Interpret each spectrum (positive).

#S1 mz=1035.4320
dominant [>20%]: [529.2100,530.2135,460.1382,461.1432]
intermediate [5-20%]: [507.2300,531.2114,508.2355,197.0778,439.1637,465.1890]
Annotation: Tentative composition C64H60N4NaO8+. This scan alone may not settle the call. Much of the strong signal is not assigned to this ion. RT = 5.2 min

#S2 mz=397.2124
dominant [>20%]: [226.1217 [C15H16NO+],212.1045,211.0965 [C11H15O4+],227.1279]
intermediate [5-20%]: [213.1084,209.0769,197.0825,238.1222 [C16H16NO+],215.0822 [C12H11N2O2+],196.0727]
Annotation: C23H29N2O4+; most likely C23H28N2O4 as [M+H]+. No structure assigned. Confidence 0.79. RT = 5.1 min

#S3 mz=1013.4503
dominant [>20%]: [507.2289,439.1641 [C27H23N2O4+],508.2310,371.1026 [C22H15N2O4+],383.1017 [C23H15N2O4+],451.1646]
intermediate [5-20%]: [438.1570,440.1681,452.1659,372.1032]
Annotation: Tentatively Asperphenamate, O=C(NC(COC(=O)C(Cc1ccccc1)NC(=O)c1ccccc1)Cc1ccccc1)c1ccccc1 (C32H30N2O4, [2M+H]+). This ion alone may not settle the call. Confidence 0.65. RT = 5.1 min

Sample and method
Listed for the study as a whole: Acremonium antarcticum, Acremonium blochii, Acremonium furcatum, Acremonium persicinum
MS platform: impact HD
Study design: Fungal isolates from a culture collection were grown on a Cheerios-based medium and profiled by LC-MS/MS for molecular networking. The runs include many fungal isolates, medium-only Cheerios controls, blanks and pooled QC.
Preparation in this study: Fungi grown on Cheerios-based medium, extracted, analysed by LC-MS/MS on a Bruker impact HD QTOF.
Method: LC-MS/MS, Bruker impact HD
Medium: Cheerios-based medium
Study: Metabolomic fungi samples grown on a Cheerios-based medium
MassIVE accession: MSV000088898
